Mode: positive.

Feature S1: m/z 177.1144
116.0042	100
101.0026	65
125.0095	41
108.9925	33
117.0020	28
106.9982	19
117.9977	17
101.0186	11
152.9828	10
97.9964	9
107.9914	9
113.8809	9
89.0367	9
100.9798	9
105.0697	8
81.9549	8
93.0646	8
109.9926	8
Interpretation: Fragments with one fitting formula: 105.0697 C8H9+. Retention 238 s.

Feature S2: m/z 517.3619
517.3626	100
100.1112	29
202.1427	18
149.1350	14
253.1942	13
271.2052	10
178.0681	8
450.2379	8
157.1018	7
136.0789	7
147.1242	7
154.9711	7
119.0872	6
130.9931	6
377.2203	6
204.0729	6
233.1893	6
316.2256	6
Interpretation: Fragments with one fitting formula: 157.1018 C12H13+, 147.1242 C5H15N4O+, 100.1112 C6H14N+. Retention 246 s.

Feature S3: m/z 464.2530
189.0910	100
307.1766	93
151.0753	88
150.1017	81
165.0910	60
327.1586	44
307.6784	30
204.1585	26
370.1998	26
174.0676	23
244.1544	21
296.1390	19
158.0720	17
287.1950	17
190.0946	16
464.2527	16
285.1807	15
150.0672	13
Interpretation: Fragments with one fitting formula: 150.1017 C8H12N3+. Ranked ion formulas (unconfirmed): C27H34N3O4+, score 0.28. Retention 261 s.

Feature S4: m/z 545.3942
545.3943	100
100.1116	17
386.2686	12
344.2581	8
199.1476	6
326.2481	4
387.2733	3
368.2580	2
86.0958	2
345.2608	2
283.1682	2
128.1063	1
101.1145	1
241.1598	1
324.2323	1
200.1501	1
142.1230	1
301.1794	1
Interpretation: Fragments with one fitting formula: 142.1230 C8H16NO+, 100.1116 C6H14N+, 86.0958 C5H12N+. Ranked ion formulas (unconfirmed): C32H53N2O5+, score 0.35. Retention 269 s.

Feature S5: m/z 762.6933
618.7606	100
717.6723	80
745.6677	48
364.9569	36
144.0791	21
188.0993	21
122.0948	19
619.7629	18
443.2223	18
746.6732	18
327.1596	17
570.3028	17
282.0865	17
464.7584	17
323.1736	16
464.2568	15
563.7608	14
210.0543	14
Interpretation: Precursor loses NH3 to 745.6677, CH3NO to 717.6723. Retention 269 s.

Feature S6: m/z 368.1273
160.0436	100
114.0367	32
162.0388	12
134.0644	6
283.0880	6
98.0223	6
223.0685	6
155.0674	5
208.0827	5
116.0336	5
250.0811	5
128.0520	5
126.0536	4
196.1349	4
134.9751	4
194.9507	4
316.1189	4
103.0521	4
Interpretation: Ion formula probably C16H22N3O5S+. Another ion of the same compound would help confirm this. Retention 279 s.

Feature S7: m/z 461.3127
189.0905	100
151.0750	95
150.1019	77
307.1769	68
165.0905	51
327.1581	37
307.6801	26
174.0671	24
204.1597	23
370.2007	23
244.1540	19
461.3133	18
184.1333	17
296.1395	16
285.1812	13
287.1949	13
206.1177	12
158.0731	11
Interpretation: Fragments with one fitting formula: 150.1019 C8H12N3+. Retention 280 s.

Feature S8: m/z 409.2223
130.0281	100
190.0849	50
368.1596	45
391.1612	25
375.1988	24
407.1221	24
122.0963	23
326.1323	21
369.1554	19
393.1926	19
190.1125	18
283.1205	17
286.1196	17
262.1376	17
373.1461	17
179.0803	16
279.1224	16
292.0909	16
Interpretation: Fragments with one fitting formula: 122.0963 C8H12N+. Retention 295 s.

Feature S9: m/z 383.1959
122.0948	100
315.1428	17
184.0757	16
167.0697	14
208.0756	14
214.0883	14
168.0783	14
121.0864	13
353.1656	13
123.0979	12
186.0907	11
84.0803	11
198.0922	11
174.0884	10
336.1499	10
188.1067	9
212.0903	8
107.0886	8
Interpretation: Ion C22H27N2O4+, likely [M+H]+ of C22H26N2O4; structure open. Retention 299 s.

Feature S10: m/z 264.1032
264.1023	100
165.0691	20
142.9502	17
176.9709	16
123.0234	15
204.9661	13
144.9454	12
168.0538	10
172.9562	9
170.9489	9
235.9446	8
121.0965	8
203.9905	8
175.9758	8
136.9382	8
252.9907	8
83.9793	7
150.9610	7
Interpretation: No confident match or formula. Retention 306 s.

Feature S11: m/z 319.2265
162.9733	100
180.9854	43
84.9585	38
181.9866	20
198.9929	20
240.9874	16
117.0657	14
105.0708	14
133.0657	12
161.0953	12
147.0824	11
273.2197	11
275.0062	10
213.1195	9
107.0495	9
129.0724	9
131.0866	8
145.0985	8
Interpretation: Ion C20H31O3+, likely [M+H]+ of C20H30O3; structure open. Some main peaks are unassigned, so the spectrum may be mixed. Retention 331 s.

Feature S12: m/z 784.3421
267.1591	100	C15H23O4+
163.1119	86	C11H15O+
221.1534	28	C14H21O2+
203.1432	15	C14H19O+
207.1370	14	C13H19O2+
145.1010	11	C11H13+
268.1622	11
191.1059	10	C12H15O2+
231.1377	8	C15H19O2+
249.1486	7	C15H21O3+
164.1148	7
189.1271	6	C13H17O+
149.0954	6	C10H13O+
173.0968	6	C12H13O+
181.1217	5	C11H17O2+
284.1855	5	C15H26NO4+
161.0954	5	C11H13O+
185.1328	5	C14H17+
Interpretation: Ion formula probably C43H50N3O11+. Retention 336 s.
Candidates for C43H49N3O11 [M+H]+, with the chance of each: 30% COC1C=COC2(C)Oc3c(C)c(O)c4c(c3C2=O)-c2nc3cc(C)ccn3c2C(=NC(=O)C(C)=CC=CC(C)C(O)C(C)C(O)C(C)C(OC(C)=O)C1C)C4=O; 9% COC1C=COC2(C)Oc3c(C)c(=O)c4c(O)c(c5[nH]c6ccccc6nc5c4c3C2=O)NC(=O)C(C)=CC=CC(C)C(O)C(C)C(O)C(C)C(OC(C)=O)C1C; 61% not listed

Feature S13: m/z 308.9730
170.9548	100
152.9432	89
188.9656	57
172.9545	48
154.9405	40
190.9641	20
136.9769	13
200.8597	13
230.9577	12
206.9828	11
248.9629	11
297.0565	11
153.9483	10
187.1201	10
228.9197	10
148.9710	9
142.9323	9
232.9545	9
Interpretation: Not annotated. Retention 342 s.

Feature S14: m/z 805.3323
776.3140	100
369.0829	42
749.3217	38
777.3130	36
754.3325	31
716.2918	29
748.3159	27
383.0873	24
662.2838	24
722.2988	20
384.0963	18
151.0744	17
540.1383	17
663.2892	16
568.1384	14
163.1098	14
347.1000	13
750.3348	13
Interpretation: Unknown. Retention 347 s.

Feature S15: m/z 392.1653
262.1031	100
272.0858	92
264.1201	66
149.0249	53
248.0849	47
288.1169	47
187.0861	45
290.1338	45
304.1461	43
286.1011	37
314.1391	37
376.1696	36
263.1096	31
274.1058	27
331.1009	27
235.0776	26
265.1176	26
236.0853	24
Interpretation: Unknown. Retention 353 s.

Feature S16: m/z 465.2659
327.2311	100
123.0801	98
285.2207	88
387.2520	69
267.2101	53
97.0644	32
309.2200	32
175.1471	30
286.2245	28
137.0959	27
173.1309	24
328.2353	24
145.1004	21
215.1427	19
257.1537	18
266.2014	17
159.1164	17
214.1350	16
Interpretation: Fragments with one fitting formula: 159.1164 C12H15+, 145.1004 C11H13+. Retention 384 s.

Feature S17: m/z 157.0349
79.0213	100	C2H7OS+ (C2H6OS lost)
116.0011	19
81.0169	13
117.0059	12
78.9065	10
154.9631	9
108.9938	9
116.9909	8
141.9430	8
60.0713	7
102.9714	6
131.9711	6
118.9471	5
118.0318	4
Interpretation: Composition C4H13O2S2+; not identified further. This scan alone may not settle the call. Retention 422 s.

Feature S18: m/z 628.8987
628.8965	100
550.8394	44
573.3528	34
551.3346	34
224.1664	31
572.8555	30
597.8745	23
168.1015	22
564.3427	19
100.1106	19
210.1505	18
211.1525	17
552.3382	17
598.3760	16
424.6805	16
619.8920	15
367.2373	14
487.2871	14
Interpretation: No annotation. Retention 435 s.

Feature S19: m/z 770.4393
377.2106	100	C25H29O3+
105.0330	36	C7H5O+
378.2135	32
359.1989	12	C25H27O2+
399.1922	12	C27H27O3+
135.1169	9	C10H15+
394.2367	5	C25H32NO3+
360.2044	4
379.2184	4
255.1731	4
106.0369	4
393.2971	2
395.2409	1
237.0901	1
256.1718	1
136.1168	1
396.1800	1
396.6953	1
Interpretation: [2M+NH4]+ of C25H28O3; a weak lead is estradiol benzoate, CC12CCC3c4ccc(OC(=O)c5ccccc5)cc4CCC3C1CCC2O or something close to it. Another ion of the same compound would help confirm this. Retention 441 s.

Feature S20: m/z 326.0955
311.0721	100	C16H13N3O2S+•
326.0939	90	C17H16N3O2S+ (precursor)
296.0494	73	C15H10N3O2S+ (C2H6 lost)
285.0698	20	C15H13N2O2S+ (C2H3N lost)
297.0523	15
313.0797	15
282.0645	14
268.0556	11	C16H12O2S+•
312.0732	11
170.9166	10
280.1074	9	C16H14N3O2+ (CH2S lost)
286.0687	9
298.0520	8
310.0563	8
133.0465	7
230.9846	6
152.0794	6
266.1048	6
Interpretation: Ion C17H16N3O2S+, likely [M+H]+ of C17H15N3O2S; structure open. Retention 442 s.

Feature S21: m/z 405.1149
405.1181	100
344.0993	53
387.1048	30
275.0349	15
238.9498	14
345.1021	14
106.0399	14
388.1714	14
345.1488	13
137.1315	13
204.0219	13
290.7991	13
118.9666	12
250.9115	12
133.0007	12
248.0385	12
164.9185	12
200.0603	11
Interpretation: Tentatively Tosufloxacin, NC1CCN(c2nc3c(cc2F)c(=O)c(C(=O)O)cn3-c2ccc(F)cc2F)C1 (C19H15F3N4O3, [M+H]+). Retention 448 s.

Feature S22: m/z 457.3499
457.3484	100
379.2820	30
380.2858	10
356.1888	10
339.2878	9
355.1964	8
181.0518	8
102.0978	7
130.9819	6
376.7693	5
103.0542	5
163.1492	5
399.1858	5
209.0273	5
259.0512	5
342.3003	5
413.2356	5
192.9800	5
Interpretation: Fragments with one fitting formula: 103.0542 C8H7+. Retention 491 s.

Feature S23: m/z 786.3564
151.0749	100	C9H11O2+
754.3350	79	C42H48N3O10+ (CH4O lost)
163.1132	52
145.1026	41
362.1137	40	C20H16N3O4+
191.1078	38
755.3301	38
756.3342	37
786.3485	34
147.1150	32
201.1236	30	C9H17N2O3+
161.0961	28	C11H13O+
109.0633	27	C5H7N3+•
123.0817	27
121.0986	26
159.1142	22
203.1393	21	C9H19N2O3+
414.1528	21	C22H24NO7+
Interpretation: Tentatively Rifaximin, COC1C=COC2(C)Oc3c(C)c(O)c4c(O)c(c5c(nc6cc(C)ccn65)c4c3C2=O)NC(=O)C(C)=CC=CC(C)C(O)C(C)C(O)C(C)C(OC(C)=O)C1C (C43H51N3O11, [M+H]+). Retention 509 s.
Candidates for C43H51N3O11 [M+H]+, with the chance of each: 65% Rifaximin, COC1C=COC2(C)Oc3c(C)c(O)c4c(O)c(c5c(nc6cc(C)ccn65)c4c3C2=O)NC(=O)C(C)=CC=CC(C)C(O)C(C)C(O)C(C)C(OC(C)=O)C1C; 12% COC1C=COC2(C)Oc3c(C)c(O)c4c(c3C2=O)C(N)=C(Nc2ccccc2)C(=NC(=O)C(C)=CC=CC(C)C(O)C(C)C(O)C(C)C(OC(C)=O)C1C)C4=O; 4% CCc1ccn2c(c1)nc1c3c4c5cc(O)c3c(O)c(c12)NC(=O)C(C)=CC=CC(C)C(O)C(C)C(O)C(C)C(OC(C)=O)C(C)C(OC)C=COC(C)(O5)C4=O; 3% COC(=O)C1C(C)C(OC)C=COC2(C)Oc3c(C)c(O)c4c(O)c(c5c(nc6cc(C)ccn65)c4c3C2=O)NC(=O)C(C)=CC=CC(C)C(O)C(C)C(O)C1C; 16% not listed

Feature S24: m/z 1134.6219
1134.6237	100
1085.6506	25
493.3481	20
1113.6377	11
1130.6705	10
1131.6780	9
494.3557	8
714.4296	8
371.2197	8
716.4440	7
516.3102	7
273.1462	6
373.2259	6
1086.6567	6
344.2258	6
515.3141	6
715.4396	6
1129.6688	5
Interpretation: Unknown. Retention 594 s.

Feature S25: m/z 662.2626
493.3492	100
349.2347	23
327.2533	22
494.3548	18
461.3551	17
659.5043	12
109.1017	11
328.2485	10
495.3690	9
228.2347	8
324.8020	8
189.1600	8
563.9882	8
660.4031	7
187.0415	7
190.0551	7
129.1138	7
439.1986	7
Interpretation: Fragments with one fitting formula: 109.1017 C8H13+. Retention 595 s.

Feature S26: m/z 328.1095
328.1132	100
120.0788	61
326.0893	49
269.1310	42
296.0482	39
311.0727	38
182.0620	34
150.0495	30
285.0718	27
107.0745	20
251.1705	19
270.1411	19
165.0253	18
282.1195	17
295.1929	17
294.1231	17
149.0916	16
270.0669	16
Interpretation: Precursor loses H2S to 294.1231. Fragments with one fitting formula: 149.0916 C5H13N2O3+. Retention 687 s.

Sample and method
Instrument: maXis
Run type: standard
Dose: 5uM
Material: 137 standards mixture
Method: maXis, positive mode
Data set: 137 Standards maXis No Background Positive
MassIVE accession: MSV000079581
